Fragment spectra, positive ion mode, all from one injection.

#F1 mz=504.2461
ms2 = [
    (70.0658,74,"C4H8N+"),
    (72.0815,26,"C4H10N+"),
    (84.0449,12,"C4H6NO+"),
    (84.0814,13,"C5H10N+"),
    (86.0970,100,"C5H12N+"),
    (102.0554,6,"C4H8NO2+"),
    (116.0709,9,"C5H10NO2+"),
    (120.0811,14,"C8H10N+"),
    (129.0659,7,"C5H9N2O2+"),
    (130.0653,34,"C9H8N+"),
    (132.0809,17,"C9H10N+"),
    (144.0809,6,"C10H10N+"),
    (159.0917,52,"C10H11N2+"),
    (170.0601,17,"C11H8NO+"),
    (173.1286,7,"C8H17N2O2+"),
    (187.0871,10,"C11H11N2O+"),
    (187.1080,6,"C8H15N2O3+"),
    (188.0707,15,"C11H10NO2+"),
    (197.1286,6,"C10H17N2O2+"),
    (201.1234,15,"C9H17N2O3+"),
    (203.1389,9,"C9H19N2O3+"),
    (205.0971,10,"C11H13N2O2+"),
    (229.1182,6,"C10H17N2O4+"),
    (244.1083,10,"C13H14N3O2+"),
    (261.1448,6,"C11H21N2O5+"),
    (263.1393,21,"C14H19N2O3+"),
    (285.0868,11,"C15H13N2O4+"),
    (302.1137,18,"C15H16N3O4+")
]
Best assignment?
C24H34N5O7+; most likely C24H33N5O7 as [M+H]+. No structure assigned. Retention time: 493 s.

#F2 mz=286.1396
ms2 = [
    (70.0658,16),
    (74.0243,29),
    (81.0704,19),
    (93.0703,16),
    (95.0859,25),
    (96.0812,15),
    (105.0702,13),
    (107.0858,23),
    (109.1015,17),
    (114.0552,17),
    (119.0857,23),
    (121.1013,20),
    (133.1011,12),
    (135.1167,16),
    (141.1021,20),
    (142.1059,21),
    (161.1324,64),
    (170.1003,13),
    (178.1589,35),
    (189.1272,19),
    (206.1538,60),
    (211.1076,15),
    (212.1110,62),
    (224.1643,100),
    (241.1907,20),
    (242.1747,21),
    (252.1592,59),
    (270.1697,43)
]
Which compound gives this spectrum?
Ion formula probably C12H20N3O5+. A better scan would help confirm this. Some main peaks are unassigned, so the spectrum may be mixed. Retention time: 493 s.

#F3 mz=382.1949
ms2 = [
    (70.0658,29,"C4H8N+"),
    (72.0814,12,"C4H10N+"),
    (81.0341,9,"C5H5O+"),
    (84.0813,8,"C5H10N+"),
    (86.0970,7,"C5H12N+"),
    (96.0449,49,"C5H6NO+"),
    (98.0605,39,"C5H8NO+"),
    (100.0397,8,"C4H6NO2+"),
    (116.0709,24,"C5H10NO2+"),
    (120.0810,53,"C8H10N+"),
    (123.0806,18,"C8H11O+"),
    (144.0655,14,"C6H10NO3+"),
    (150.0914,38,"C9H12NO+"),
    (166.0862,10,"C9H12NO2+"),
    (168.1019,7,"C9H14NO2+"),
    (178.0862,36,"C10H12NO2+"),
    (182.0811,8,"C9H12NO3+"),
    (191.1179,21,"C11H15N2O+ (loss of C5H14NNaO5)"),
    (196.0968,45,"C10H14NO3+ (loss of C6H15N2NaO3)"),
    (206.0813,12,"C11H12NO3+ (loss of C5H17N2NaO3)"),
    (219.1128,7),
    (224.0917,100,"C11H14NO4+ (loss of C5H15N2NaO2)"),
    (241.1180,10,"C11H17N2O4+ (loss of C5H12NNaO2)"),
    (249.0868,9),
    (250.0711,4),
    (267.0964,10,"C10H16N2NaO5+ (loss of C6H13NO)"),
    (267.1324,5,"C11H20N2NaO4+ (loss of C5H9NO2)"),
    (321.1448,6)
]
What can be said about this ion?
C16H29N3NaO6+; most likely C16H29N3O6 as [M+Na]+. No structure assigned. Another ion of the same compound would help confirm this. Retention time: 499 s.

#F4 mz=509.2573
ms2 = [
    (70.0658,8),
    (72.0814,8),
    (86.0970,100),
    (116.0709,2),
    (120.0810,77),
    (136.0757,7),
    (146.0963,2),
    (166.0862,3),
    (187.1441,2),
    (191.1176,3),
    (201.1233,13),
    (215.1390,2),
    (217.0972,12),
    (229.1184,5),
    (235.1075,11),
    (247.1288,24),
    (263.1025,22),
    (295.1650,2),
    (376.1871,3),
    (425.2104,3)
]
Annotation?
Fragments with one fitting formula: 136.0757 C8H10NO+, 120.0810 C8H10N+, 86.0970 C5H12N+, 72.0814 C4H10N+, 70.0658 C4H8N+. Commonly read as 120.0810 (phenylalanine immonium), 86.0970 (leucine or isoleucine immonium), though other structures fit. Retention time: 488 s.

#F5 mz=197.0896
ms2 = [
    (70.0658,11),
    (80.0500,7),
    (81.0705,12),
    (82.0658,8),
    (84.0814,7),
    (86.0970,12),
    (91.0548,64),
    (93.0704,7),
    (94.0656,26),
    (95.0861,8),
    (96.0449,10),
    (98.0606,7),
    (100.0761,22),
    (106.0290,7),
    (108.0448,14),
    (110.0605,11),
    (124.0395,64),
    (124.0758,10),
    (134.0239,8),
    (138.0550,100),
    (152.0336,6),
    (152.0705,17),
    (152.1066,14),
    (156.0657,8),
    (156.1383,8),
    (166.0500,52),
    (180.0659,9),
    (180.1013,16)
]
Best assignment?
Fragments with one fitting formula: 100.0761 C5H10NO+, 98.0606 C5H8NO+, 86.0970 C5H12N+, 84.0814 C5H10N+, 82.0658 C5H8N+, 70.0658 C4H8N+. Retention time: 501 s.

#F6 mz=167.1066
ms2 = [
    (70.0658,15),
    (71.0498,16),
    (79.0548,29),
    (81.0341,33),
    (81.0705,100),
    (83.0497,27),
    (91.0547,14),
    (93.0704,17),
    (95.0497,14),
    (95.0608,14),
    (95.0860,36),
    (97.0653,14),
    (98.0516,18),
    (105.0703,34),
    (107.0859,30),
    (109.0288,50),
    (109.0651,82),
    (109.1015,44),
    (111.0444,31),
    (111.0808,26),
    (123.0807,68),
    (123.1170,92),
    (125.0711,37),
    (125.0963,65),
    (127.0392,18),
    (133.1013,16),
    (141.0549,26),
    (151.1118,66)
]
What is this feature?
Losses from the precursor: C2H2O to 125.0963, CO2 to 123.1170, C4H8 to 111.0444, C2H4O2 to 107.0859. Fragments with one fitting formula: 151.1118 C10H15O+, 133.1013 C10H13+, 125.0963 C8H13O+, 125.0711 C6H9N2O+, 123.1170 C9H15+, 123.0807 C8H11O+, 111.0808 C7H11O+, 111.0444 C6H7O2+, 109.1015 C8H13+, 109.0651 C7H9O+, 109.0288 C6H5O2+, 107.0859 C8H11+, 105.0703 C8H9+, 97.0653 C6H9O+, 95.0860 C7H11+, 95.0608 C5H7N2+, 95.0497 C6H7O+, 93.0704 C7H9+, 91.0547 C7H7+, 83.0497 C5H7O+, 81.0705 C6H9+, 81.0341 C5H5O+, 79.0548 C6H7+, 71.0498 C4H7O+. Retention time: 502 s.

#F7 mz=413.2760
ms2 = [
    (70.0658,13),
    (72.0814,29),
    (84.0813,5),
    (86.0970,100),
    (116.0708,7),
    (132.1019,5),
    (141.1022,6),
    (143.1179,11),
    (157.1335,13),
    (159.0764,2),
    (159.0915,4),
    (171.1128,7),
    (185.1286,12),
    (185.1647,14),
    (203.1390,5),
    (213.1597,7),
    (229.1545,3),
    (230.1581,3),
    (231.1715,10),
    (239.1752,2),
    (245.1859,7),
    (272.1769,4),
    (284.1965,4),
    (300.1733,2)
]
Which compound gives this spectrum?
Fragments with one fitting formula: 171.1128 C8H15N2O2+, 157.1335 C8H17N2O+, 143.1179 C7H15N2O+, 141.1022 C7H13N2O+, 116.0708 C5H10NO2+, 86.0970 C5H12N+, 84.0813 C5H10N+, 72.0814 C4H10N+, 70.0658 C4H8N+. Commonly read as 86.0970 (leucine or isoleucine immonium), though other structures fit. Formula candidates: C20H37N4O5+ (100% of fragment height). Retention time: 489 s.

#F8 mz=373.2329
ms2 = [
    (70.0658,28,"C4H8N+"),
    (72.0814,11,"C4H10N+"),
    (84.0814,67,"C5H10N+"),
    (85.0402,12,"C3H5N2O+"),
    (86.0970,69,"C5H12N+"),
    (120.0811,15,"C8H10N+"),
    (130.0652,34,"C9H8N+"),
    (130.0861,11,"C6H12NO2+"),
    (132.0809,59,"C9H10N+"),
    (136.0618,8),
    (143.1176,10,"C7H15N2O+"),
    (159.0917,100,"C10H11N2+"),
    (168.0809,9,"C12H10N+"),
    (170.0600,76,"C11H8NO+"),
    (171.0915,12,"C11H11N2+"),
    (187.0865,20,"C11H11N2O+ (loss of C7H22O5)"),
    (188.0704,18,"C11H10NO2+ (loss of C7H23NO4)"),
    (199.0868,18,"C12H11N2O+ (loss of C6H22O5)"),
    (216.1131,25),
    (224.1433,10,"C16H18N+ (loss of C2H15NO6)"),
    (227.0816,21),
    (244.1081,34),
    (252.1383,14),
    (297.1590,9),
    (312.1589,14),
    (315.1700,27),
    (339.1695,12),
    (358.1765,23)
]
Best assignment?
Ion formula probably C18H33N2O6+. The call may need more than this one scan. Retention time: 499 s.
Possible structures for C18H32N2O6 [M+H]+ (probability): 23% O=C(O)CCCCC(=O)NCCCCCCNC(=O)CCCCC(=O)O; 77% other

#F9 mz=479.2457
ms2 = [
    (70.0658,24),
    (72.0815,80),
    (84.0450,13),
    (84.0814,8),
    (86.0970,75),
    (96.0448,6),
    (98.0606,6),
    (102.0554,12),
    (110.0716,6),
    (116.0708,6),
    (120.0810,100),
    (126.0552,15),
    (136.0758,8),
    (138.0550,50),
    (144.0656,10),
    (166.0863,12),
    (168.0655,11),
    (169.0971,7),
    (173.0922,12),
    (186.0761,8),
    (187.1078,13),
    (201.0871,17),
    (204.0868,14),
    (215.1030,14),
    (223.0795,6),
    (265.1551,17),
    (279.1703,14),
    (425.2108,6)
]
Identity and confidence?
Fragments with one fitting formula: 173.0922 C7H13N2O3+, 168.0655 C8H10NO3+, 144.0656 C6H10NO3+, 138.0550 C7H8NO2+, 136.0758 C8H10NO+, 126.0552 C6H8NO2+, 120.0810 C8H10N+, 116.0708 C5H10NO2+, 110.0716 C5H8N3+, 102.0554 C4H8NO2+, 98.0606 C5H8NO+, 96.0448 C5H6NO+, 86.0970 C5H12N+, 84.0814 C5H10N+, 84.0450 C4H6NO+, 72.0815 C4H10N+, 70.0658 C4H8N+. Commonly read as 120.0810 (phenylalanine immonium), 86.0970 (leucine or isoleucine immonium), 70.0658 (proline immonium), though other structures fit. Formula candidates: C18H35N6O9+ (100% of fragment height). Retention time: 490 s.

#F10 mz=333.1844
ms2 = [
    (70.0659,32,"C4H8N+"),
    (72.0815,14,"C4H10N+"),
    (81.0705,14,"C6H9+"),
    (84.0450,10,"C4H6NO+"),
    (84.0814,32,"C5H10N+"),
    (85.0654,100,"C5H9O+"),
    (86.0970,28,"C5H12N+"),
    (93.0704,14,"C7H9+"),
    (95.0860,18,"C7H11+"),
    (98.0606,11,"C5H8NO+"),
    (105.0703,10,"C8H9+"),
    (107.0860,29,"C8H11+"),
    (109.1016,15,"C8H13+"),
    (112.0761,12,"C6H10NO+"),
    (113.0601,19,"C6H9O2+"),
    (116.0711,12,"C5H10NO2+"),
    (121.1015,30,"C9H13+"),
    (123.1170,25,"C9H15+"),
    (147.1169,20,"C11H15+ (loss of C4H14N2O4S)"),
    (149.1330,14,"C11H17+ (loss of C4H12N2O4S)"),
    (165.1275,61,"C11H17O+ (loss of C4H12N2O3S)"),
    (167.1454,10),
    (177.1274,18,"C12H17O+ (loss of C3H12N2O3S)"),
    (195.1384,24,"C12H19O2+ (loss of C3H10N2O2S)"),
    (212.1648,13,"C12H22NO2+ (loss of C3H7NO2S)"),
    (226.0533,17),
    (316.1559,13),
    (333.1832,50,"precursor")
]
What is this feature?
Ion formula probably C15H29N2O4S+. Retention time: 498 s.

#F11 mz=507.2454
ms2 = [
    (70.0658,22,"C4H8N+"),
    (72.0815,59,"C4H10N+"),
    (84.0450,7,"C4H6NO+"),
    (84.0814,4,"C5H10N+"),
    (86.0970,100,"C5H12N+"),
    (88.0398,4,"C3H6NO2+"),
    (102.0554,5,"C4H8NO2+"),
    (110.0716,4,"C5H8N3+"),
    (116.0709,5,"C5H10NO2+"),
    (120.0810,47,"C8H10N+"),
    (136.0758,58,"C8H10NO+"),
    (166.0863,9,"C9H12NO2+"),
    (181.0607,8,"C8H9N2O3+"),
    (187.1079,18,"C8H15N2O3+"),
    (187.1441,14,"C9H19N2O2+"),
    (199.0713,7,"C8H11N2O4+"),
    (201.1232,6,"C9H17N2O3+"),
    (215.1030,12,"C9H15N2O4+"),
    (215.1386,8,"C10H19N2O3+"),
    (227.0661,7,"C9H11N2O5+"),
    (235.1073,5,"C12H15N2O3+"),
    (245.0768,11,"C9H13N2O6+"),
    (247.1290,5,"C10H19N2O5+"),
    (251.1020,4),
    (263.1027,6,"C13H15N2O4+"),
    (265.1544,4),
    (279.0970,5,"C13H15N2O5+"),
    (295.1649,19,"C15H23N2O4+")
]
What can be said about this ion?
Ion formula probably C24H35N4O8+. The call may need more than this one scan. Retention time: 486 s.
Possible structures for C24H34N4O8 [M+H]+ (probability): 11% CC(C)C(NC(=O)C1CCCN1C(=O)C(N)Cc1ccc(O)cc1)C(=O)NC(CCC(=O)O)C(=O)O (in silico); 89% other

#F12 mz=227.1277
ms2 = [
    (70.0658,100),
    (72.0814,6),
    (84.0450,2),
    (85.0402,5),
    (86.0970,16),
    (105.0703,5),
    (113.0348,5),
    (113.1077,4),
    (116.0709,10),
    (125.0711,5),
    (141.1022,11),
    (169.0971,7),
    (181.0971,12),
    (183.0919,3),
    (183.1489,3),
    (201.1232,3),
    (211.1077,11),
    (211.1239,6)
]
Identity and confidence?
Fragments with one fitting formula: 169.0971 C8H13N2O2+, 105.0703 C8H9+, 86.0970 C5H12N+, 72.0814 C4H10N+, 70.0658 C4H8N+. Commonly read as 86.0970 (leucine or isoleucine immonium), 70.0658 (proline immonium), though other structures fit. Retention time: 492 s.

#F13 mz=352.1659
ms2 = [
    (70.0658,19,"C4H8N+"),
    (72.0815,3),
    (84.0813,6,"C5H10N+"),
    (86.0970,6,"C5H12N+"),
    (107.0608,24,"C6H7N2+"),
    (110.0716,3),
    (112.0872,4,"C5H10N3+"),
    (116.0710,3),
    (120.0810,31,"C8H10N+"),
    (130.0653,38,"C9H8N+"),
    (132.0809,38,"C9H10N+"),
    (142.0653,4),
    (144.0808,45,"C10H10N+"),
    (146.0600,15,"C9H8NO+"),
    (147.0914,3),
    (159.0916,100,"C10H11N2+ (loss of C10H11NO3)"),
    (160.0758,5,"C10H10NO+ (loss of C10H12N2O2)"),
    (166.0862,8,"C9H12NO2+ (loss of C11H10N2O)"),
    (170.0601,25,"C11H8NO+ (loss of C9H14N2O2)"),
    (175.1230,39,"C11H15N2+ (loss of C9H7NO3)"),
    (176.1309,3),
    (177.1387,6,"C11H17N2+ (loss of C9H5NO3)"),
    (187.0714,3),
    (188.0703,3),
    (193.1322,7),
    (288.2069,5),
    (334.2117,51),
    (335.1388,49,"C20H19N2O3+ (loss of NH3)")
]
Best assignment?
[M+H]+ of C20H21N3O3; probably Trp-Phe, NC(Cc1c[nH]c2ccccc12)C(=O)NC(Cc1ccccc1)C(=O)O or a near isomer. Class: Carboxylic acids and derivatives. Retention time: 501 s.
Possible structures for C20H21N3O3 [M+H]+ (probability): 88% Trp-Phe, NC(Cc1c[nH]c2ccccc12)C(=O)NC(Cc1ccccc1)C(=O)O; 12% other

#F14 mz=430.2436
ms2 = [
    (70.0658,39,"C4H8N+"),
    (71.0499,21,"C4H7O+"),
    (72.0815,24,"C4H10N+"),
    (81.0705,36,"C6H9+"),
    (84.0814,44,"C5H10N+"),
    (86.0970,66,"C5H12N+"),
    (99.0445,34,"C5H7O2+"),
    (102.0918,28,"C5H12NO+"),
    (115.0393,38,"C5H7O3+"),
    (123.1171,46,"C9H15+"),
    (124.1204,22),
    (130.0653,37,"C9H8N+"),
    (132.0809,20,"C9H10N+"),
    (142.0611,17),
    (159.0652,50,"C7H11O4+"),
    (159.0917,91),
    (160.0683,30),
    (161.0699,25),
    (169.0761,31),
    (170.0600,17,"C11H8NO+"),
    (216.1232,100,"C10H18NO4+"),
    (217.1266,94),
    (218.1283,84),
    (246.1698,53,"C12H24NO4+ (loss of C9H12O4)"),
    (260.1857,63,"C13H26NO4+ (loss of C8H10O4)"),
    (273.1345,54,"C13H21O6+ (loss of C8H15NO2)"),
    (301.1269,17),
    (332.2067,54,"C16H30NO6+ (loss of C5H6O2)")
]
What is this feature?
Ion formula probably C21H36NO8+. A better scan would help confirm this. Retention time: 495 s.

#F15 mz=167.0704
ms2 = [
    (78.0470,6,"C6H6+•"),
    (79.0548,6,"C6H7+ (loss of C3H4O3)"),
    (84.9602,3),
    (91.0547,3,"C7H7+ (loss of C2H4O3)"),
    (93.0703,8,"C7H9+ (loss of C2H2O3)"),
    (105.0703,3,"C8H9+ (loss of CH2O3)"),
    (106.0417,3),
    (107.0496,3,"C7H7O+ (loss of C2H4O2)"),
    (107.0859,26),
    (110.0352,4),
    (110.0842,6),
    (121.0651,4,"C8H9O+ (loss of CH2O2)"),
    (121.0761,13),
    (121.0844,12),
    (121.1013,8),
    (122.0684,4),
    (122.0839,4),
    (123.0442,17,"C7H7O2+ (loss of C2H4O)"),
    (123.0917,5),
    (124.0521,7,"C7H8O2+•"),
    (126.0915,50),
    (139.0753,8,"C8H11O2+ (loss of CO)"),
    (149.0709,7),
    (149.0960,7),
    (149.1073,4),
    (151.0389,3,"C8H7O3+ (loss of CH4)"),
    (152.0468,31,"C8H8O3+•"),
    (167.0701,100,"precursor")
]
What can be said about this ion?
C9H11O3+; most likely C9H10O3 as [M+H]+. No structure assigned. Retention time: 491 s.

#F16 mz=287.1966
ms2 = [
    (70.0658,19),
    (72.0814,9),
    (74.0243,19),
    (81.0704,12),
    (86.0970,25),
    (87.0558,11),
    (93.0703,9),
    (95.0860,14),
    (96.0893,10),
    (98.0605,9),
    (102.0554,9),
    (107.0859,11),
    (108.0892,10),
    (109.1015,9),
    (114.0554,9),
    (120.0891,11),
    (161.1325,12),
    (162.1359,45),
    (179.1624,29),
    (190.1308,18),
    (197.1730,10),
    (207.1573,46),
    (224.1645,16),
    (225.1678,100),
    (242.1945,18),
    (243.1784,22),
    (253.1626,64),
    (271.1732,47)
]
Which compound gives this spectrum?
Fragments with one fitting formula: 161.1325 C12H17+, 114.0554 C5H8NO2+, 109.1015 C8H13+, 107.0859 C8H11+, 102.0554 C4H8NO2+, 98.0605 C5H8NO+, 95.0860 C7H11+, 93.0703 C7H9+, 87.0558 C3H7N2O+, 86.0970 C5H12N+, 81.0704 C6H9+, 74.0243 C2H4NO2+, 72.0814 C4H10N+, 70.0658 C4H8N+. Commonly read as 86.0970 (leucine or isoleucine immonium), 70.0658 (proline immonium), though other structures fit. Retention time: 496 s.

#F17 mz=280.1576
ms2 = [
    (71.0498,21,"C4H7O+"),
    (71.0862,13,"C5H11+"),
    (74.0065,8,"C2H4NS+"),
    (81.0705,77,"C6H9+ (loss of C6H17NO4S)"),
    (86.0970,10,"C5H12N+ (loss of C7H14O4S)"),
    (88.0221,50,"C3H6NS+ (loss of C9H20O4)"),
    (88.0398,8,"C3H6NO2+ (loss of C9H20O2S)"),
    (95.0860,17,"C7H11+ (loss of C5H15NO4S)"),
    (99.0809,15,"C6H11O+ (loss of C6H15NO3S)"),
    (109.1015,8,"C8H13+ (loss of C4H13NO4S)"),
    (120.0116,26,"C3H6NO2S+ (loss of C9H20O2)"),
    (120.0810,9,"C8H10N+ (loss of C4H16O4S)"),
    (122.0272,13,"C3H8NO2S+ (loss of C9H18O2)"),
    (123.1170,26,"C9H15+ (loss of C3H11NO4S)"),
    (128.0708,19,"C6H10NO2+ (loss of C6H16O2S)"),
    (134.0271,81,"C4H8NO2S+ (loss of C8H18O2)"),
    (140.1434,9,"C9H18N+ (loss of C3H8O4S)"),
    (141.1274,100,"C9H17O+ (loss of C3H9NO3S)"),
    (158.1540,7,"C9H20NO+ (loss of C3H6O3S)"),
    (196.0652,11),
    (220.0602,12),
    (232.1364,8,"C11H22NO2S+ (loss of CH4O2)"),
    (244.1366,11,"C12H22NO2S+ (loss of 2 H2O)"),
    (245.1205,18,"C12H21O3S+ (loss of H2O + NH3)"),
    (262.1470,65,"C12H24NO3S+ (loss of H2O)"),
    (262.1799,28),
    (262.2164,9),
    (280.1570,28,"precursor")
]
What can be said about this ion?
Tentatively S-(1,4-dihydroxynonan-3-yl)-cysteine, CCCCCC(O)C(CCO)SCC(N)C(=O)O (C12H25NO4S, [M+H]+). Class: Carboxylic acids and derivatives. Retention time: 500 s.
Possible structures for C12H25NO4S [M+H]+ (probability): 60% S-(1,4-dihydroxynonan-3-yl)-cysteine, CCCCCC(O)C(CCO)SCC(N)C(=O)O; 40% other

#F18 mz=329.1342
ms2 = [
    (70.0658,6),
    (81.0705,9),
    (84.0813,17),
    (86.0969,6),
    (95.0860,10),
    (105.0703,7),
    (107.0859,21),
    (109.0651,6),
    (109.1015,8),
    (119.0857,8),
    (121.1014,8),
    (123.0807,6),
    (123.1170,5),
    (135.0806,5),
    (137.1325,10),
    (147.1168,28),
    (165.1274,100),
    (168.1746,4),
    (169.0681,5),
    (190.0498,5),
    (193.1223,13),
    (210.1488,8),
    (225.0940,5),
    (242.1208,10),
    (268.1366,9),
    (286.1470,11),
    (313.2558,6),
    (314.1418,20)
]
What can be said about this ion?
Fragments with one fitting formula: 165.1274 C11H17O+, 147.1168 C11H15+, 137.1325 C10H17+, 123.1170 C9H15+, 123.0807 C8H11O+, 121.1014 C9H13+, 119.0857 C9H11+, 109.1015 C8H13+, 109.0651 C7H9O+, 107.0859 C8H11+, 105.0703 C8H9+, 95.0860 C7H11+, 86.0969 C5H12N+, 84.0813 C5H10N+, 81.0705 C6H9+, 70.0658 C4H8N+. Commonly read as 84.0813 (lysine or pipecolate immonium), though other structures fit. Formula candidates: C14H21N2O7+ (77% of fragment height). Retention time: 499 s.

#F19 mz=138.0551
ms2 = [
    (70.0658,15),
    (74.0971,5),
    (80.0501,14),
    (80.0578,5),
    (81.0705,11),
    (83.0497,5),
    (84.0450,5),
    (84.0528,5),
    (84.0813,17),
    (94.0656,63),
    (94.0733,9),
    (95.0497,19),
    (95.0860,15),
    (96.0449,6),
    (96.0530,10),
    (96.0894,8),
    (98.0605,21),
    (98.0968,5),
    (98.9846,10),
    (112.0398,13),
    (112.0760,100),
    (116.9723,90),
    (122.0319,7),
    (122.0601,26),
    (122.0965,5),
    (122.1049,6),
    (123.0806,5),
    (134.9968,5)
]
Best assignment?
Ion formula C7H8NO2+; adduct and structure open. Some main peaks are unassigned, so the spectrum may be mixed. Retention time: 501 s.

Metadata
Sample origin: Streptomyces clavuligerus
MS platform: Q Exactive
Study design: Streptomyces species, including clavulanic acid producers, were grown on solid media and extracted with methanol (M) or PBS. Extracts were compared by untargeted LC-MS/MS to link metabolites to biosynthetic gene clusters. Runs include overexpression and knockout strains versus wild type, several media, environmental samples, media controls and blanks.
Genotype: nocE overexpression
Extract: methanol
Study: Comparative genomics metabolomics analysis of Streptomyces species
